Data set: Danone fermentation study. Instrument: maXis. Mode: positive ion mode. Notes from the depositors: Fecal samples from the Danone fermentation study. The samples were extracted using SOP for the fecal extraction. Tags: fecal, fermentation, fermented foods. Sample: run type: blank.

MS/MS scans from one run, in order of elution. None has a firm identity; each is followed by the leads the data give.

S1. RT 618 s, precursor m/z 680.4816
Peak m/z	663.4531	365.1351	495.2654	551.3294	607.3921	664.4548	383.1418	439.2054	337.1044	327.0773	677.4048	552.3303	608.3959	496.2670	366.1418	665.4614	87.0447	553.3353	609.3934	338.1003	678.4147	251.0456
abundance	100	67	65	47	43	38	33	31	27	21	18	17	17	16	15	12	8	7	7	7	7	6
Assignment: [M+NH4]+ of C42H63O4P, probably Tris(2,4-di-tert-butylphenyl)phosphate, CC(C)(C)c1ccc(OP(=O)(Oc2ccc(C(C)(C)C)cc2C(C)(C)C)Oc2ccc(C(C)(C)C)cc2C(C)(C)C)c(C(C)(C)C)c1. Class: Organic phosphoric acids and derivatives.
Possible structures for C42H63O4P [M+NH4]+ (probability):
  Tris(2,4-di-tert-butylphenyl)phosphate, CC(C)(C)c1ccc(OP(=O)(Oc2ccc(C(C)(C)C)cc2C(C)(C)C)Oc2ccc(C(C)(C)C)cc2C(C)(C)C)c(C(C)(C)C)c1 (79%)
  other (21%)
Peak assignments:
  663.4531 C42H64O4P+ (NH3 lost)
  607.3921 C38H56O4P+ (C4H11N lost)
  551.3294 C34H48O4P+ (C8H19N lost)
  495.2654 C30H40O4P+ (C12H27N lost)
  383.1418 C22H24O4P+
  327.0773 C18H16O4P+
  251.0456 C12H12O4P+

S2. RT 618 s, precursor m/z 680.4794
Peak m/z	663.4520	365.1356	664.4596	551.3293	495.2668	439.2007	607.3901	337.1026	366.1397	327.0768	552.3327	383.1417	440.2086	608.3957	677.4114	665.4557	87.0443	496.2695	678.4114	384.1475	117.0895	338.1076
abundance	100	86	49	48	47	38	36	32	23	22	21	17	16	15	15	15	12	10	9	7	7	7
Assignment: [M+NH4]+ of C42H63O4P, probably Tris(2,4-di-tert-butylphenyl)phosphate, CC(C)(C)c1ccc(OP(=O)(Oc2ccc(C(C)(C)C)cc2C(C)(C)C)Oc2ccc(C(C)(C)C)cc2C(C)(C)C)c(C(C)(C)C)c1. Class: Organic phosphoric acids and derivatives.
Possible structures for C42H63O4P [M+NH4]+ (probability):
  Tris(2,4-di-tert-butylphenyl)phosphate, CC(C)(C)c1ccc(OP(=O)(Oc2ccc(C(C)(C)C)cc2C(C)(C)C)Oc2ccc(C(C)(C)C)cc2C(C)(C)C)c(C(C)(C)C)c1 (79%)
  other (21%)
Peak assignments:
  664.4596 C42H65O4P+•
  663.4520 C42H64O4P+ (NH3 lost)
  607.3901 C38H56O4P+ (C4H11N lost)
  551.3293 C34H48O4P+ (C8H19N lost)
  495.2668 C30H40O4P+ (C12H27N lost)
  440.2086 C26H33O4P+•
  439.2007 C26H32O4P+
  383.1417 C22H24O4P+
  327.0768 C18H16O4P+

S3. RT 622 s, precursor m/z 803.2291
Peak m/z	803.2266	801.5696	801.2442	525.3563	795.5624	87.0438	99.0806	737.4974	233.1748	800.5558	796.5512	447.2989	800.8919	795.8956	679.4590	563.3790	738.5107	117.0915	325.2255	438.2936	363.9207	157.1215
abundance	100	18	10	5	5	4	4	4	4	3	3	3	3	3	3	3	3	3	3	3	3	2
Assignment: Fragments with one fitting formula: 117.0915 C6H13O2+, 99.0806 C6H11O+, 87.0438 C4H7O2+.

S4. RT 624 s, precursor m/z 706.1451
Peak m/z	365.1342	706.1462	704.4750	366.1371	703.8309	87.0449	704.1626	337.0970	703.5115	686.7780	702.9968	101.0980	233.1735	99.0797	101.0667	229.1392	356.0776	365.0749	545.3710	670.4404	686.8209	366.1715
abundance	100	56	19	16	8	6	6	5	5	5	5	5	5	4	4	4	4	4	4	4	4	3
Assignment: Fragments with one fitting formula: 87.0449 C4H7O2+. Candidate ion formulas, none certain: C31H32NO16S+ (49% of fragment height).

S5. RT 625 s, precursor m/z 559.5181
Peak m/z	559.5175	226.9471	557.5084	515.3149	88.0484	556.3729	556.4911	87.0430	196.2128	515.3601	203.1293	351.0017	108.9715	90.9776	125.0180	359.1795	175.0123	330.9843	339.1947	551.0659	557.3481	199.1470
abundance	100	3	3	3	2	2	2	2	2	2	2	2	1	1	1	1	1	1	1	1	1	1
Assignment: Tentative composition C34H68N2NaO2+. Another ion of the same compound would help confirm this.

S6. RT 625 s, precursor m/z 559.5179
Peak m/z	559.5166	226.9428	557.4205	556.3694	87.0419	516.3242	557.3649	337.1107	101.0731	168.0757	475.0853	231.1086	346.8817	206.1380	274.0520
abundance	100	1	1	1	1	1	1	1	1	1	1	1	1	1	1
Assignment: Composition C34H68N2NaO2+; not identified further. Another ion of the same compound would help confirm this.

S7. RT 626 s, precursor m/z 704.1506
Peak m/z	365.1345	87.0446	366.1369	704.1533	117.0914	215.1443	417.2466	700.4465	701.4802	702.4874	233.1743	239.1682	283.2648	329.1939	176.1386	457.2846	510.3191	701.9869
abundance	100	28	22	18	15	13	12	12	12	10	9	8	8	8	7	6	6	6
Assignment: Fragments with one fitting formula: 117.0914 C6H13O2+, 87.0446 C4H7O2+.

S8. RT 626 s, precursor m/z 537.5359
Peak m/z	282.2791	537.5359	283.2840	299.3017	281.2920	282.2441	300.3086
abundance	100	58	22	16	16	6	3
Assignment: Tentatively N-[2-(hexadecanoylamino)ethyl]hexadecanamide, CCCCCCCCCCCCCCCC(=O)NCCNC(=O)CCCCCCCCCCCCCCC or a related isomer (C34H68N2O2, [M+H]+). A better scan would help confirm this.
Possible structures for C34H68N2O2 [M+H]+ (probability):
  N-[2-(hexadecanoylamino)ethyl]hexadecanamide, CCCCCCCCCCCCCCCC(=O)NCCNC(=O)CCCCCCCCCCCCCCC (70%)
  other (30%)
Peak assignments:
  537.5359 C34H69N2O2+ (precursor)
  282.2791 C18H36NO+

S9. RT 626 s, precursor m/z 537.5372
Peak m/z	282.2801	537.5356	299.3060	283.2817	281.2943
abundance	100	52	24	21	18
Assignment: Tentatively N-[2-(hexadecanoylamino)ethyl]hexadecanamide, CCCCCCCCCCCCCCCC(=O)NCCNC(=O)CCCCCCCCCCCCCCC or a related isomer (C34H68N2O2, [M+H]+).
Possible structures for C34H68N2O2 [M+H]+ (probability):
  N-[2-(hexadecanoylamino)ethyl]hexadecanamide, CCCCCCCCCCCCCCCC(=O)NCCNC(=O)CCCCCCCCCCCCCCC (68%)
  other (32%)
Peak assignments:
  537.5356 C34H69N2O2+ (precursor)
  299.3060 C18H39N2O+
  282.2801 C18H36NO+
  281.2943 C18H37N2+

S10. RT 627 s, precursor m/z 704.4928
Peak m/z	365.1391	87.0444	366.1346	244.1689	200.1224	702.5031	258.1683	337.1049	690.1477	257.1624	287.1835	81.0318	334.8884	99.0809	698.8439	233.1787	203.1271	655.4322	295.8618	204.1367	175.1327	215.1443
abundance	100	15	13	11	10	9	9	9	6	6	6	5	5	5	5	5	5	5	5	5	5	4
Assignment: Fragments with one fitting formula: 99.0809 C6H11O+, 87.0444 C4H7O2+.

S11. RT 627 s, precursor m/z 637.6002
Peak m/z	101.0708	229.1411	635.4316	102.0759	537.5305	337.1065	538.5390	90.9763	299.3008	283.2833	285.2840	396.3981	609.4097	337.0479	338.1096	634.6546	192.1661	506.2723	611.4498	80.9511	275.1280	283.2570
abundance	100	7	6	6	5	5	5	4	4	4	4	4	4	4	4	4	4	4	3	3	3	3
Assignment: Reads as inorganic or metal-containing ion. A better scan would help confirm this.

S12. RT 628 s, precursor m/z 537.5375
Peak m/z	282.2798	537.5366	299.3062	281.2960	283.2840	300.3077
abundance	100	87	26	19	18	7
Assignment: Tentatively N-[2-(hexadecanoylamino)ethyl]hexadecanamide, CCCCCCCCCCCCCCCC(=O)NCCNC(=O)CCCCCCCCCCCCCCC or a related isomer (C34H68N2O2, [M+H]+).
Possible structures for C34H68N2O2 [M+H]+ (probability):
  N-[2-(hexadecanoylamino)ethyl]hexadecanamide, CCCCCCCCCCCCCCCC(=O)NCCNC(=O)CCCCCCCCCCCCCCC (68%)
  other (32%)
Peak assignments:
  537.5366 C34H69N2O2+ (precursor)
  299.3062 C18H39N2O+
  282.2798 C18H36NO+
  281.2960 C18H37N2+

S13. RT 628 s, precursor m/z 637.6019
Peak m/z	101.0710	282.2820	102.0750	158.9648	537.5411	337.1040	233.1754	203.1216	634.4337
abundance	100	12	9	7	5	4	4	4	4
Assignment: Reads as inorganic or metal-containing ion. A better scan would help confirm this.

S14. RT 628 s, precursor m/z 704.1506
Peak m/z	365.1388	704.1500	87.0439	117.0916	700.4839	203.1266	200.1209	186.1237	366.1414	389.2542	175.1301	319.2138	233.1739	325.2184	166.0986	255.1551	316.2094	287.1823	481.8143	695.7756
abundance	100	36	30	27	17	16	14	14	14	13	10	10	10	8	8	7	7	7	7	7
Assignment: Fragments with one fitting formula: 117.0916 C6H13O2+, 87.0439 C4H7O2+.

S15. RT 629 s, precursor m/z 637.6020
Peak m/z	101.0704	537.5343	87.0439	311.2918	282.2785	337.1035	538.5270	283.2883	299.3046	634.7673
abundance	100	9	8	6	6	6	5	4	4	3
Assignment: Reads as inorganic or metal-containing ion. A better scan would help confirm this.
